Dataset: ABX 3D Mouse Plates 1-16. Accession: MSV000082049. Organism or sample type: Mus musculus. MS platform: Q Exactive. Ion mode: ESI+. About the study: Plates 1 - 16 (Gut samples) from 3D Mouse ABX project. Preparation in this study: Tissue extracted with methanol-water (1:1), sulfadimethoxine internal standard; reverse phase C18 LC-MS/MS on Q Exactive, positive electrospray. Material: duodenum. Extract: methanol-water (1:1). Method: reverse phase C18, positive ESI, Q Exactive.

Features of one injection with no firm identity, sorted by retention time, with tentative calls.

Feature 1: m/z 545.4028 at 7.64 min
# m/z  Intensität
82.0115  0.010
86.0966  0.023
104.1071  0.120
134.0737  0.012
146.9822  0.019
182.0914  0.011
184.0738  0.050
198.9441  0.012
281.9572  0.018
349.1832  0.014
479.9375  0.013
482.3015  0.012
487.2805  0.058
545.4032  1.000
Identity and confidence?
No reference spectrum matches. No confident formula. Fragments with one fitting formula: 104.1071 C5H14NO+, 86.0966 C5H12N+. Often a marker: 104.1071 (choline); isomers are possible.

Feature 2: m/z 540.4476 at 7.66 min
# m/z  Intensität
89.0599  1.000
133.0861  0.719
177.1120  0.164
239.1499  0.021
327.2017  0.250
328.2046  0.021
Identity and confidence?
[M+NH4]+ of C28H58O8; a weak lead is CCCCCCCCCCCCCCOCCOCCOCCOCCOCCOCCOCCO or something close to it. Class: Organooxygen compounds. Confidence 0.61.
Peaks:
  327.2017 C14H31O8+
Ranked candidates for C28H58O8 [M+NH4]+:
  61% CCCCCCCCCCCCCCOCCOCCOCCOCCOCCOCCOCCO
  39% none of these

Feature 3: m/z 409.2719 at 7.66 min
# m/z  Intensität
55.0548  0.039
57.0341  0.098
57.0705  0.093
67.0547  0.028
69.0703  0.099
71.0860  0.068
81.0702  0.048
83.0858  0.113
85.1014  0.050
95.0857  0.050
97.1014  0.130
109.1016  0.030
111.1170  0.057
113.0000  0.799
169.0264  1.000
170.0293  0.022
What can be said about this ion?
Ion C20H42O6P+, likely [M+H]+ of C20H41O6P; structure open. Confidence 0.90.
Peaks:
  169.0264 C4H10O5P+
  113.0000 CH6O4P+
  111.1170 C8H15+
  97.1014 C7H13+
  95.0857 C7H11+
  85.1014 C6H13+
  83.0858 C6H11+
  81.0702 C6H9+
  71.0860 C5H11+
  69.0703 C5H9+
  57.0705 C4H9+
  57.0341 C3H5O+
Ranked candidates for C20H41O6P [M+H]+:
  19% CCCCCCCCCCCCCCCC1OCC(COP(=O)(O)OC)O1 (in silico)
  81% none of these

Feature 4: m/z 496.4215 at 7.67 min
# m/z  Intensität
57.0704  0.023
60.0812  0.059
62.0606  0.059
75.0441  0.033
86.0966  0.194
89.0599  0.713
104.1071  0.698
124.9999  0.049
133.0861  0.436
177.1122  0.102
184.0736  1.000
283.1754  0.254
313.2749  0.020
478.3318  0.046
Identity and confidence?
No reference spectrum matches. No confident formula. Fragments with one fitting formula: 133.0861 C6H13O3+, 104.1071 C5H14NO+, 89.0599 C4H9O2+, 86.0966 C5H12N+, 62.0606 C2H8NO+, 60.0812 C3H10N+. Often a marker: 133.0861 (polyethylene glycol unit), 104.1071 (choline), 89.0599 (polyethylene glycol unit); isomers are possible.

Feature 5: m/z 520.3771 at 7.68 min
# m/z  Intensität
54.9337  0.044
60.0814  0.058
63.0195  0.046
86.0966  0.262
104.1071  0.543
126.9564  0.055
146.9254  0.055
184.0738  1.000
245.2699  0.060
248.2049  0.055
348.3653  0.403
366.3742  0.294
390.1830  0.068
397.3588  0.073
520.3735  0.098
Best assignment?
Ion formula C27H55NO6P+; adduct and structure open. Class: Glycerophospholipids. Confidence 0.95.
Peaks:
  520.3735 precursor
  366.3742 C24H48NO+ (loss of C3H7O5P)
  184.0738 C5H15NO4P+
  104.1071 C5H14NO+
  86.0966 C5H12N+
  60.0814 C3H10N+

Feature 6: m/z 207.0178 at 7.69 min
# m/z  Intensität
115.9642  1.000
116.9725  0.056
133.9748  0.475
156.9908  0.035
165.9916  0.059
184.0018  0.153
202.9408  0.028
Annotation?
Reads as inorganic or metal-containing ion. A better scan would help confirm this. Confidence 0.78.

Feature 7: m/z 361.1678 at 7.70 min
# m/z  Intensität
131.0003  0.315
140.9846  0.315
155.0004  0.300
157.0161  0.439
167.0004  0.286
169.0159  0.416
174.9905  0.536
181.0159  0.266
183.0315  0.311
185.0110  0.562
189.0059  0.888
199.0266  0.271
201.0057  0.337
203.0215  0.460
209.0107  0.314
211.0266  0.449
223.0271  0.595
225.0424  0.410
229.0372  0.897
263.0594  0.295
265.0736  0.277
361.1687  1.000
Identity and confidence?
Probably not a sample metabolite as such: nickel adduct ion, NiC17H35O2S+. Confidence 0.69.

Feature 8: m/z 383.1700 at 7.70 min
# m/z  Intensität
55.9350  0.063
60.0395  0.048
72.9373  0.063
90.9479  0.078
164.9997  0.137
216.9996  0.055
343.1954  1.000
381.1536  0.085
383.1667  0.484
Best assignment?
Probably not a sample metabolite as such: iron adduct ion, FeC13H33N3O6+. A better scan would help confirm this. Confidence 0.79.

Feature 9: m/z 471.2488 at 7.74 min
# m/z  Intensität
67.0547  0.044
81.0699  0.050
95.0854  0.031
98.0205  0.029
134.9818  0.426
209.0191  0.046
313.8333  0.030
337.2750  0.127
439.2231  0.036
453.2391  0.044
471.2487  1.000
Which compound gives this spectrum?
[M+Na]+ of C22H41O7P; a weak lead is CCCCCC=CCC=CCCCCCCCC(=O)OCC(O)COP(=O)(O)OC or something close to it. Class: Glycerophospholipids. Confidence 0.55.
Peaks:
  471.2487 precursor
  453.2391 C22H39NaO6P+ (loss of H2O)
  439.2231 C21H37NaO6P+ (loss of CH4O)
  337.2750 C21H37O3+ (loss of CH4NaO4P)
  209.0191 C4H11NaO6P+
  134.9818 CH5NaO4P+
  95.0854 C7H11+
  81.0699 C6H9+
  67.0547 C5H7+
Ranked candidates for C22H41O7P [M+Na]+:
  55% CCCCCC=CCC=CCCCCCCCC(=O)OCC(O)COP(=O)(O)OC
  6% CCCCCC=CCC=CCCCCCCCC(=O)OC(CO)COP(=O)(O)OC (in silico)
  39% none of these

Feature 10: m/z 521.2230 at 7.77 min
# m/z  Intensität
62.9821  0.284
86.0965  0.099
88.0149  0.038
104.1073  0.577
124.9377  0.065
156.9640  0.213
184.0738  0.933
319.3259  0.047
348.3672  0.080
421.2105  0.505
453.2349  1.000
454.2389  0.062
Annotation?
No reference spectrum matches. No confident formula. Fragments with one fitting formula: 104.1073 C5H14NO+, 86.0965 C5H12N+. Often a marker: 104.1073 (choline); isomers are possible.

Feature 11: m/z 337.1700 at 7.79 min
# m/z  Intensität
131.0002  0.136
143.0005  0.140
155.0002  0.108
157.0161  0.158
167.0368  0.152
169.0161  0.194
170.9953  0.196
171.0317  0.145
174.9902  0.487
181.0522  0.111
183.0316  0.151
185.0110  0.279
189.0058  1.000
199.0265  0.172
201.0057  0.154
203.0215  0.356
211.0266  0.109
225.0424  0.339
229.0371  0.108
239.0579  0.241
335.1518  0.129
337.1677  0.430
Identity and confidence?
Probably not a sample metabolite as such: nickel adduct ion, NiC15H35O2S+. Confidence 0.66.

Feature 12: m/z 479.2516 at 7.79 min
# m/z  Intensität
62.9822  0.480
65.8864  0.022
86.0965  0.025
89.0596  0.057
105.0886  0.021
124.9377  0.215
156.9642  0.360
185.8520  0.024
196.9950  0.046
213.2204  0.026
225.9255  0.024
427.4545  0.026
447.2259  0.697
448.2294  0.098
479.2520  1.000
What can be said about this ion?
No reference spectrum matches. No confident formula. Losses from the precursor: CH4O to 447.2259. Fragments with one fitting formula: 89.0596 C4H9O2+.

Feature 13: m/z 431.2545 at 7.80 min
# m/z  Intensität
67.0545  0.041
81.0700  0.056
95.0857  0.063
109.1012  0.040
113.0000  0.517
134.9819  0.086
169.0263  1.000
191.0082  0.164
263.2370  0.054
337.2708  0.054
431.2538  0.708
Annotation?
Best ion formula, uncertain: C20H41NaO6P+. A better scan would help confirm this. Confidence 0.73.
Peaks:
  431.2538 precursor
  337.2708 C19H38NaO3+ (loss of CH3O3P)
  263.2370 C18H31O+ (loss of C2H10NaO5P)
  191.0082 C4H9NaO5P+
  134.9819 CH5NaO4P+
  109.1012 C8H13+
  95.0857 C7H11+
  81.0700 C6H9+
  67.0545 C5H7+

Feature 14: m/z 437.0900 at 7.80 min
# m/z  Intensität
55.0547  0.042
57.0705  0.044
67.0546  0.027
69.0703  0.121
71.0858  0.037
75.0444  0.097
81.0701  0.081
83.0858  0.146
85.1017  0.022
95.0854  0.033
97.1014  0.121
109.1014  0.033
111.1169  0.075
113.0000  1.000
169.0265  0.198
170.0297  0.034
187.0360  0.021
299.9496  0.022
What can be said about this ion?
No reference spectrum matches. Candidate ion formulas, none certain: C14H22NaO14+ 0.28. Fragments with one fitting formula: 111.1169 C8H15+, 97.1014 C7H13+, 83.0858 C6H11+, 81.0701 C6H9+, 75.0444 C3H7O2+, 69.0703 C5H9+.

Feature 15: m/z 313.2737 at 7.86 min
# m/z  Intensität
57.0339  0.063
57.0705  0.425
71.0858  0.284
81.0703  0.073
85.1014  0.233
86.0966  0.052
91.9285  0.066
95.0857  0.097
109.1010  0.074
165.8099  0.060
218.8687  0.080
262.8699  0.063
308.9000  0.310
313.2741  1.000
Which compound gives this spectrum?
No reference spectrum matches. No confident formula. Fragments with one fitting formula: 109.1010 C8H13+, 95.0857 C7H11+, 86.0966 C5H12N+, 85.1014 C6H13+, 81.0703 C6H9+, 71.0858 C5H11+, 57.0705 C4H9+, 57.0339 C3H5O+.

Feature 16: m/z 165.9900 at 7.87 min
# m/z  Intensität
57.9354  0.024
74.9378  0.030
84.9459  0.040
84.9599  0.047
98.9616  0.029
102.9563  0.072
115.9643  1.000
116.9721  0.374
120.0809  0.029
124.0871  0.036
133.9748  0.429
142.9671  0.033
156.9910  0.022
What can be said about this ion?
Reads as inorganic or metal-containing ion. Confidence 0.80.

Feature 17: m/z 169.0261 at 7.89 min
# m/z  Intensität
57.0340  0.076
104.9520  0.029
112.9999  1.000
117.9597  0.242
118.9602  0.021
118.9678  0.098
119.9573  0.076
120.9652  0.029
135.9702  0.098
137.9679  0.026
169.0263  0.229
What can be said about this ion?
Ion C4H10O5P+, likely [M+H]+ of C4H9O5P; structure open. A better scan would help confirm this. Confidence 0.84.
Peaks:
  169.0263 precursor
  112.9999 CH6O4P+ (loss of C3H4O)
  57.0340 C3H5O+ (loss of CH5O4P)
Ranked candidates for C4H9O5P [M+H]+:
  12% methyl oxiran-2-ylmethyl hydrogen phosphate, COP(=O)(O)OCC1CO1
  3% COP1(=O)OCC(O)CO1
  85% none of these

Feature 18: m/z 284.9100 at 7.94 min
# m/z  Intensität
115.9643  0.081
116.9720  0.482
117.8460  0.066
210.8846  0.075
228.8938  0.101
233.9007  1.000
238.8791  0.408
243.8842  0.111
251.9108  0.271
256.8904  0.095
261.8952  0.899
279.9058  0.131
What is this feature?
Reads as inorganic or metal-containing ion. Confidence 0.80.

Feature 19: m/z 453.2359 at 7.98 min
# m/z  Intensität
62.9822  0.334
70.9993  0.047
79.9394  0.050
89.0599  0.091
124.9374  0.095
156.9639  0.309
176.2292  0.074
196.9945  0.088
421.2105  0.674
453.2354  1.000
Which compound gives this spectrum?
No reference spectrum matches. No confident formula. Losses from the precursor: CH4O to 421.2105. Fragments with one fitting formula: 89.0599 C4H9O2+.

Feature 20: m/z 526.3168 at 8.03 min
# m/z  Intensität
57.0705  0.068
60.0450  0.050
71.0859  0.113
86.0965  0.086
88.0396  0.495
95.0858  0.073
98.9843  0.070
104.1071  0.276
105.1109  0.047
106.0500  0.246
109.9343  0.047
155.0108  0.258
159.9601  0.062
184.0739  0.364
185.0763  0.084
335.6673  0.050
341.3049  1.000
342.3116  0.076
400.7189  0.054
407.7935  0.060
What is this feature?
Tentatively the lipid LPS 18:0 (C24H48NO9P, [M+H]+). Confidence 0.91.
Peaks:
  341.3049 C21H41O3+ (loss of C3H8NO6P)
  184.0739 C5H15NO4P+
  155.0108 C3H8O5P+
  106.0500 C3H8NO3+
  104.1071 C5H14NO+
  98.9843 H4O4P+
  95.0858 C7H11+
  88.0396 C3H6NO2+
  86.0965 C5H12N+
  71.0859 C5H11+
  60.0450 C2H6NO+
  57.0705 C4H9+

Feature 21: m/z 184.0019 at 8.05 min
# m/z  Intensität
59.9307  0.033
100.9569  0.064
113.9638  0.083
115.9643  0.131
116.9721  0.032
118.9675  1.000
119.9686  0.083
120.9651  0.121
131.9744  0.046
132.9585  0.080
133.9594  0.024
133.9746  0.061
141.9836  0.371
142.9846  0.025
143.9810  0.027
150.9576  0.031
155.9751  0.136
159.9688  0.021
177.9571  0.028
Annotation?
Reads as inorganic or metal-containing ion. Confidence 0.80.

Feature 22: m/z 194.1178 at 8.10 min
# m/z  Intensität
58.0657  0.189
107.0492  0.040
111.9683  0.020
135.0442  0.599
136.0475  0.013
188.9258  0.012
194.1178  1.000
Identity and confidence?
[M]+ of C11H16NO2; best candidate, uncertain: (4-carboxyphenyl)methyl-trimethylazanium, C[N+](C)(C)Cc1ccc(C(=O)O)cc1. Confidence 0.58.
Peaks:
  194.1178 precursor
  135.0442 C8H7O2+ (loss of C3H9N)
  107.0492 C7H7O+ (loss of C4H9NO)
  58.0657 C3H8N+ (loss of C8H8O2)
Ranked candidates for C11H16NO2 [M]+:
  58% (4-carboxyphenyl)methyl-trimethylazanium, C[N+](C)(C)Cc1ccc(C(=O)O)cc1
  6% (3-carboxyphenyl)methyl-trimethylazanium, C[N+](C)(C)Cc1cccc(C(=O)O)c1
  36% none of these
